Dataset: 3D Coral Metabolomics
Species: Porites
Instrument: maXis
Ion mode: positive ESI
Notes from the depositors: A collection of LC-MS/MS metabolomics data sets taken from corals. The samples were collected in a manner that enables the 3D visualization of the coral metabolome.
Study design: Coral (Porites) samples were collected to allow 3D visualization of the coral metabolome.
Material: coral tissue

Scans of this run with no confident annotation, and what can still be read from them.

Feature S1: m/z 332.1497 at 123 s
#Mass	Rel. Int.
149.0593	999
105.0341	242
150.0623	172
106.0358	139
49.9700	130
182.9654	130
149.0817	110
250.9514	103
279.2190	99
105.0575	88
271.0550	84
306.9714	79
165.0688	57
[M+NH4]+ of C18H18O5, probably Diethylene glycol dibenzoate, O=C(OCCOCCOC(=O)c1ccccc1)c1ccccc1. Likely class: Benzene and substituted derivatives. A better scan would help confirm this. Confidence 0.89.
Fragment ions: 105.0341 C7H5O+ benzoyl; 149.0593 C9H9O2+ (piece *CCOC(=O)c1ccccc1); 149.0817 C6H13O4+; 165.0688 C13H9+
Possible structures for C18H18O5 [M+NH4]+ (probability): Diethylene glycol dibenzoate, O=C(OCCOCCOC(=O)c1ccccc1)c1ccccc1, p=89%; other, p=11%

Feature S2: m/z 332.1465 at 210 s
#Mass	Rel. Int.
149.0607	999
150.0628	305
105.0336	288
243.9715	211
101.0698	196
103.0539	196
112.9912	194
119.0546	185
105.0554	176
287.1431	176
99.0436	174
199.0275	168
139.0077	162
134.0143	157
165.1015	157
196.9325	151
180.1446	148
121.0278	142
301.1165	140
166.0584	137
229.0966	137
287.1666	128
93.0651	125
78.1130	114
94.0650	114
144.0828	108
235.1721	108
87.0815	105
Ion formula probably C18H22NO5+. A better scan would help confirm this.

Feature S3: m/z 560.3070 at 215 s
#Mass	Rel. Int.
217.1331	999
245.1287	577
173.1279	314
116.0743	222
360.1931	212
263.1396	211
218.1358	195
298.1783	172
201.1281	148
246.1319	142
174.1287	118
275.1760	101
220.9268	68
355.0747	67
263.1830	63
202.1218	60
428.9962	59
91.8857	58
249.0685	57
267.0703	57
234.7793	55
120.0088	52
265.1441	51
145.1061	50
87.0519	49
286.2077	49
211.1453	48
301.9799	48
Ion formula probably C28H42N5O7+. Confidence 0.59.
Fragment ions: 173.1279 C8H17N2O2+; 201.1281 C14H17O+; 202.1218 C13H16NO+; 211.1453 C11H19N2O2+; 217.1331 C13H17N2O+; 245.1287 C14H17N2O2+; 263.1396 C14H19N2O3+; 267.0703 C10H11N4O5+; 275.1760 C16H23N2O2+; 360.1931 C19H26N3O4+

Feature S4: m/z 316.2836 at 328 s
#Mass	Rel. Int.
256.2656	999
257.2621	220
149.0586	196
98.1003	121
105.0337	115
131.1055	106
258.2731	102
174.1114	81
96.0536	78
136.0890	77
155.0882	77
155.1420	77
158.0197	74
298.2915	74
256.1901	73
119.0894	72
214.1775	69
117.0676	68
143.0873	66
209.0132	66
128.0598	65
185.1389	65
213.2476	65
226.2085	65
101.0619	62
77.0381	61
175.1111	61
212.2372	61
Ion formula probably C18H38NO3+. Confidence 0.87.
Fragment ions: 77.0381 C6H5+; 131.1055 C7H15O2+; 155.1420 C10H19O+; 174.1114 C8H16NO3+; 212.2372 C14H30N+; 256.2656 C16H34NO+ (C2H4O2 lost)

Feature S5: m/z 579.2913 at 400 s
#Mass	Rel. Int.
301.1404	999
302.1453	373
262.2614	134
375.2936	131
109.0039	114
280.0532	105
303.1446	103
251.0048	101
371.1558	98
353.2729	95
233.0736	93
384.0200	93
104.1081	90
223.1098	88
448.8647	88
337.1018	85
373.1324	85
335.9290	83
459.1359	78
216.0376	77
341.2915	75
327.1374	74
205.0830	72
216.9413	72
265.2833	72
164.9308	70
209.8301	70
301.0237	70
Ion formula probably C32H44NaO8+. A better scan would help confirm this. Confidence 0.72.
Fragment ions: 205.0830 C10H14NaO3+; 223.1098 C14H16NaO+; 301.1404 C16H22NaO4+; 327.1374 C21H20NaO2+; 337.1018 C18H18NaO5+

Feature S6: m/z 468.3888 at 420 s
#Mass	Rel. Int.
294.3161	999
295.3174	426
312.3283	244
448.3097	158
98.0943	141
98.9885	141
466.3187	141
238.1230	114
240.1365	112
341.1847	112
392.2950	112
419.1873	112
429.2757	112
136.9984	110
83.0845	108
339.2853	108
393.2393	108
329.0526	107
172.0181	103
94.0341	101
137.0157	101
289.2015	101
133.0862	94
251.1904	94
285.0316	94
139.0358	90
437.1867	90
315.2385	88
Ion formula probably C24H54NO7+. This spectrum alone may not be enough to confirm it. Much of the strong signal is not assigned to this ion.

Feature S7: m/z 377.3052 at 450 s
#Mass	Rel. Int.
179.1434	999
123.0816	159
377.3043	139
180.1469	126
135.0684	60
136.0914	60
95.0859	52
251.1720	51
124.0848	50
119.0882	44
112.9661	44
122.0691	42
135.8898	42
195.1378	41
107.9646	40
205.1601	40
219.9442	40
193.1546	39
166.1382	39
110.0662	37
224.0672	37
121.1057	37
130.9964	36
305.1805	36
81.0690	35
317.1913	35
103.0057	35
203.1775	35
C24H41O3+; most likely C24H40O3 as [M+H]+. No structure assigned. Confidence 0.79.
Fragment ions: 95.0859 C7H11+; 123.0816 C8H11O+; 179.1434 C12H19O+; 195.1378 C12H19O2+; 377.3043 C24H41O3+ (precursor)

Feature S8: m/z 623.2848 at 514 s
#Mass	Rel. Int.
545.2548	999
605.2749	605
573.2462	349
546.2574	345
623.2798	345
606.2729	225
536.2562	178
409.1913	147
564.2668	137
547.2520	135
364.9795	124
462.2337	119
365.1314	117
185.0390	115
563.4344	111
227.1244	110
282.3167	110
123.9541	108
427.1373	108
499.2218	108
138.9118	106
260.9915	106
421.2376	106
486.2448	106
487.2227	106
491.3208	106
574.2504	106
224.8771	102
Ion formula probably C36H39N4O6+. A better scan would help confirm this. Confidence 0.84.
Fragment ions: 227.1244 C7H19N2O6+; 365.1314 C24H17N2O2+; 409.1913 C27H25N2O2+; 427.1373 C24H19N4O4+; 486.2448 C34H32NO2+; 491.3208 C33H39N4+; 499.2218 C30H31N2O5+; 536.2562 C33H34N3O4+ (C3H5NO2 lost); 545.2548 C34H33N4O3+ (C2H6O3 lost); 573.2462 C35H33N4O4+ (CH6O2 lost); 605.2749 C36H37N4O5+ (H2O lost); 623.2798 C36H39N4O6+ (precursor)
Possible structures for C36H38N4O6 [M+H]+ (probability): C=CC1=C(C)c2cc3nc(c(CC(=O)OC)c4[nH]c(cc5[nH]c(cc1n2)c(C)c5CC)c(C)c4C(=O)O)C(C=CC(=O)OC)C3C, p=14%; COC(=O)CCC1=C(C)C2=NC1=CC1=NC(=CC3=NC(=Cc4[nH]c(c(=C(C)O)c4C)=C2)C(C(C)=O)=C3C)C(C)=C1CCC(=O)OC, p=5%; C=Cc1c(C)c2cc3nc(c(CC(=O)OC)c4nc(cc5[nH]c(cc1[nH]2)c(C)c5CC)C(C)=C4C(=O)OC)C(CCC(=O)O)=C3C, p=5%; C=Cc1c(C)c2cc3nc(c(CC(=O)OC)c4nc(cc5[nH]c(cc1[nH]2)c(C)c5CC)C(C)=C4C(=O)O)C(=CCC(=O)OC)C3C, p=5%; other, p=71%
